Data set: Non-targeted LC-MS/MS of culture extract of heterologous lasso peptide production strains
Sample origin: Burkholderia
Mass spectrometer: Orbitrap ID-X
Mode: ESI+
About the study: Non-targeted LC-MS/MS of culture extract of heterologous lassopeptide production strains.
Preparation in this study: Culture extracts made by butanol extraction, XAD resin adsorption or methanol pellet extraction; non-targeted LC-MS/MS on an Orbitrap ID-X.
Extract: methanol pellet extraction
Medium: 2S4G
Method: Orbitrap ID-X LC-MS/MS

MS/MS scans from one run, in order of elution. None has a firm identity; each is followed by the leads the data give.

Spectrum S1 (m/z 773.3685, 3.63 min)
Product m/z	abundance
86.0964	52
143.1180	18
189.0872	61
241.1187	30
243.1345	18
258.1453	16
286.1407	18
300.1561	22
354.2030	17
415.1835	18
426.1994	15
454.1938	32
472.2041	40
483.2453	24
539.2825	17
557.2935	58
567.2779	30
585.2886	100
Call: Fragments with one fitting formula: 143.1180 C7H15N2O+, 86.0964 C5H12N+. Commonly read as 86.0964 (leucine or isoleucine immonium), though other structures fit. No formula scored well. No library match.

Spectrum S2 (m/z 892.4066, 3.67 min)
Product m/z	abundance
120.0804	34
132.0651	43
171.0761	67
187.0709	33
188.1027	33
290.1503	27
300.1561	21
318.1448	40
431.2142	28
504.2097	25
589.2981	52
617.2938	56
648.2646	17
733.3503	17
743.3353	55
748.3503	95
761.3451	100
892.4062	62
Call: Best ion formula, uncertain: C37H59N9NaO15+. This ion alone may not settle the call. (p = 0.51).
Assigned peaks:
120.0804 C8H10N+
132.0651 C5H10NO3+
171.0761 C7H11N2O3+
188.1027 C7H14N3O3+
290.1503 C15H20N3O3+
892.4062 C37H59N9NaO15+ precursor

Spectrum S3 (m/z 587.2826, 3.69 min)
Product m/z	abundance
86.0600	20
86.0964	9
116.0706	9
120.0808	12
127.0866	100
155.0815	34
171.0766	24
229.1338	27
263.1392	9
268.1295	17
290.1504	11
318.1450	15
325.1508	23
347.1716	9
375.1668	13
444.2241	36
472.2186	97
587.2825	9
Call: Fragments with one fitting formula: 171.0766 C7H11N2O3+, 155.0815 C7H11N2O2+, 127.0866 C6H11N2O+, 120.0808 C8H10N+, 116.0706 C5H10NO2+, 86.0964 C5H12N+, 86.0600 C4H8NO+. Tentative formulas, best first: C27H43N2O12+ (100% of fragment height). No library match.

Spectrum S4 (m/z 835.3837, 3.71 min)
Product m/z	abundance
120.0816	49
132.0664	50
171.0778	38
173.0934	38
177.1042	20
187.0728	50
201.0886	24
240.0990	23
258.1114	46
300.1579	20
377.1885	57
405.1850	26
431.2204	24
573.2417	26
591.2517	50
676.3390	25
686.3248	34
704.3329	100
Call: No formula scored well. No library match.

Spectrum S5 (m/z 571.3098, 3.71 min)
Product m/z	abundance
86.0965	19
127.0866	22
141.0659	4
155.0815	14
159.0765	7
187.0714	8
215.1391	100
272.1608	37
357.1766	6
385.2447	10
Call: Likely formula C25H42N6O9 ([M+H]+, ion C25H43N6O9+). (p = 0.86).
Assigned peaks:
86.0965 C5H12N+
127.0866 C6H11N2O+
141.0659 C6H9N2O2+
155.0815 C7H11N2O2+
159.0765 C6H11N2O3+
187.0714 C7H11N2O4+
215.1391 C10H19N2O3+
272.1608 C12H22N3O4+
357.1766 C15H25N4O6+

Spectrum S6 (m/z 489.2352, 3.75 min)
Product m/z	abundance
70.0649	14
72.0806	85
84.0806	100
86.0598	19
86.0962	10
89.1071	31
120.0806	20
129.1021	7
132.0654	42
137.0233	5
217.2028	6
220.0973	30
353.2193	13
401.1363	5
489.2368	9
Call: Tentatively Cepaciachelin, NCCCCNC(=O)C(CCCCNC(=O)c1cccc(O)c1O)NC(=O)c1cccc(O)c1O (C24H32N4O7, [M+H]+). Likely class: Benzene and substituted derivatives. (p = 0.70).
Assigned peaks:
70.0649 C4H8N+
72.0806 C4H10N+
84.0806 C5H10N+
86.0598 C4H8NO+
86.0962 C5H12N+
89.1071 C4H13N2+
120.0806 C8H10N+
129.1021 C6H13N2O+
132.0654 C5H10NO3+
137.0233 C7H5O3+
217.2028 C10H25N4O+
220.0973 C12H14NO3+
353.2193 C17H29N4O4+ loss of C7H4O3
489.2368 C24H33N4O7+ precursor
Chance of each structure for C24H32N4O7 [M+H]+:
Cepaciachelin, NCCCCNC(=O)C(CCCCNC(=O)c1cccc(O)c1O)NC(=O)c1cccc(O)c1O 0.70
not listed 0.30

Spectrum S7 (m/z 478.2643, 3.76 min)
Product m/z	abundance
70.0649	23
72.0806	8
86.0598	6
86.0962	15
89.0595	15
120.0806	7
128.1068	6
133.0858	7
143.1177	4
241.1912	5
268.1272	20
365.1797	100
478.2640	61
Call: Best ion formula, uncertain: C21H37N5NaO6+. (p = 0.63).
Assigned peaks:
70.0649 C4H8N+
72.0806 C4H10N+
86.0598 C4H8NO+
86.0962 C5H12N+
120.0806 C8H10N+
128.1068 C7H14NO+
143.1177 C7H15N2O+
241.1912 C13H25N2O2+
268.1272 C10H19N3NaO4+
365.1797 C15H26N4NaO5+ loss of C6H11NO
478.2640 C21H37N5NaO6+ precursor

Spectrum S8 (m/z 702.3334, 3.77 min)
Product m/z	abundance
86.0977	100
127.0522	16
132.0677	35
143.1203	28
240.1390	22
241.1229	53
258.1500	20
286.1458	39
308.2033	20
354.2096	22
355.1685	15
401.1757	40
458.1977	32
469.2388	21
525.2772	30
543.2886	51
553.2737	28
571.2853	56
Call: Best ion formula, uncertain: C29H48N7O13+. This scan alone may not settle the call. (p = 0.51).
Assigned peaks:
132.0677 C8H8N2+•
240.1390 C16H18NO+
241.1229 C16H17O2+
258.1500 C16H20NO2+
286.1458 C20H18N2+•
308.2033 C10H26N7O4+
354.2096 C11H28N7O6+
525.2772 C21H41N4O11+ loss of C8H7N3O2

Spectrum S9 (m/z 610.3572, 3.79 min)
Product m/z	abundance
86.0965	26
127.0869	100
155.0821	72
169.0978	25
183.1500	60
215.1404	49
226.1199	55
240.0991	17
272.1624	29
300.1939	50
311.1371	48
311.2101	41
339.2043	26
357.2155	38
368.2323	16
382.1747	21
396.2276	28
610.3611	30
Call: Likely formula C28H47N7O8 ([M+H]+, ion C28H48N7O8+). Likely class: Polypeptides. (p = 0.89).
Assigned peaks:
86.0965 C5H12N+
127.0869 C6H11N2O+
155.0821 C7H11N2O2+
169.0978 C8H13N2O2+
183.1500 C10H19N2O+
226.1199 C12H18O4+•
240.0991 C11H10N7+
272.1624 C13H18N7+
300.1939 C15H22N7+
368.2323 C22H30N3O2+
382.1747 C18H26N2O7+•
610.3611 C28H48N7O8+ precursor

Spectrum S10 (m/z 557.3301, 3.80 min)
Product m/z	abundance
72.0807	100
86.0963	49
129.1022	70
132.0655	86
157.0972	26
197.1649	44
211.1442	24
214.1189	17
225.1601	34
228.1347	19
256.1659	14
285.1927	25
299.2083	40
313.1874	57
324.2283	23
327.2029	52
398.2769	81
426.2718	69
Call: Likely formula C25H44N6O8 ([M+H]+, ion C25H45N6O8+). (p = 0.81).
Assigned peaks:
72.0807 C4H10N+
86.0963 C5H12N+
129.1022 C6H13N2O+
132.0655 C5H10NO3+
157.0972 C7H13N2O2+
197.1649 C11H21N2O+
211.1442 C11H19N2O2+
214.1189 C9H16N3O3+
225.1601 C12H21N2O2+
228.1347 C10H18N3O3+
256.1659 C12H22N3O3+
285.1927 C13H25N4O3+
299.2083 C14H27N4O3+
313.1874 C14H25N4O4+
324.2283 C17H30N3O3+
327.2029 C15H27N4O4+
398.2769 C19H36N5O4+ loss of C6H9NO4
426.2718 C20H36N5O5+ loss of C5H9NO3

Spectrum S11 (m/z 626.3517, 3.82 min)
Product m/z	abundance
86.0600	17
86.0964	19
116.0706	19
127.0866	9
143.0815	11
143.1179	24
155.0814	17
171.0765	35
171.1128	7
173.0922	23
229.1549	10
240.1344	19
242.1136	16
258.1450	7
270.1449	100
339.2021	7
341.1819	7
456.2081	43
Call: Likely formula C28H47N7O9 ([M+H]+, ion C28H48N7O9+). Likely class: Polypeptides. (p = 0.72).
Assigned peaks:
86.0600 C4H8NO+
86.0964 C5H12N+
116.0706 C5H10NO2+
127.0866 C6H11N2O+
143.0815 C6H11N2O2+
143.1179 C7H15N2O+
155.0814 C7H11N2O2+
171.0765 C7H11N2O3+
171.1128 C8H15N2O2+
173.0922 C7H13N2O3+
229.1549 C11H21N2O3+
240.1344 C11H18N3O3+
242.1136 C10H16N3O4+
258.1450 C11H20N3O4+
270.1449 C12H20N3O4+
456.2081 C19H30N5O8+ loss of C9H18N2O

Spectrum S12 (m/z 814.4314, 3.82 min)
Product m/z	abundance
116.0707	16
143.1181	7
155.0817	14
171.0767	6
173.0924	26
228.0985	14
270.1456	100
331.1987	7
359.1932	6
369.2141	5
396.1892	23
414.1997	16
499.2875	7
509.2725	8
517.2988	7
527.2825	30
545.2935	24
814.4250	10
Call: Fragments with one fitting formula: 173.0924 C7H13N2O3+, 171.0767 C7H11N2O3+, 155.0817 C7H11N2O2+, 143.1181 C7H15N2O+, 116.0707 C5H10NO2+. No formula scored well. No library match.

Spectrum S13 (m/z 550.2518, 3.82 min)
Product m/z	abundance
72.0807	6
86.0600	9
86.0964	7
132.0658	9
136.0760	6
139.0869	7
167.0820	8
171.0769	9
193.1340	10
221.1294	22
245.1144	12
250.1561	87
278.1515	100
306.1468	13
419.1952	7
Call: Likely formula C25H35N5O9 ([M+H]+, ion C25H36N5O9+). This scan alone may not settle the call. (p = 0.74).
Assigned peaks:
72.0807 C4H10N+
86.0600 C4H8NO+
86.0964 C5H12N+
132.0658 C5H10NO3+
136.0760 C8H10NO+
139.0869 C7H11N2O+
167.0820 C8H11N2O2+
171.0769 C7H11N2O3+
193.1340 C11H17N2O+
221.1294 C12H17N2O2+

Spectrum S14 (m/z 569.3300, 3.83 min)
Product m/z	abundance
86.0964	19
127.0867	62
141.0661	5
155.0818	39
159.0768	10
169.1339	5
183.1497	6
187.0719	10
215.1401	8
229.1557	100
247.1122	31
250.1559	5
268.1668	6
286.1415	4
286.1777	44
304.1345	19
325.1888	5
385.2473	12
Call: Best ion formula, uncertain: C26H45N6O8+. This scan alone may not settle the call. (p = 0.77).
Assigned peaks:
86.0964 C5H12N+
127.0867 C6H11N2O+
141.0661 C6H9N2O2+
155.0818 C7H11N2O2+
159.0768 C6H11N2O3+
169.1339 C9H17N2O+
183.1497 C10H19N2O+
215.1401 C10H19N2O3+
229.1557 C11H21N2O3+
247.1122 C18H15O+
250.1559 C13H20N3O2+
304.1345 C20H18NO2+

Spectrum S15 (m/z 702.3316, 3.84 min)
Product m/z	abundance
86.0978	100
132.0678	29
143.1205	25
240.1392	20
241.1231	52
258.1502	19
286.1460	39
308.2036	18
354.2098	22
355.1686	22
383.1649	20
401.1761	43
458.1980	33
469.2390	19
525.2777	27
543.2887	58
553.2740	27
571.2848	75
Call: Likely formula C29H47N7O13 ([M+H]+, ion C29H48N7O13+). This scan alone may not settle the call. (p = 0.90).
Assigned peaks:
132.0678 C8H8N2+•
240.1392 C16H18NO+
241.1231 C16H17O2+
308.2036 C10H26N7O4+
354.2098 C11H28N7O6+
525.2777 C21H41N4O11+ loss of C8H7N3O2
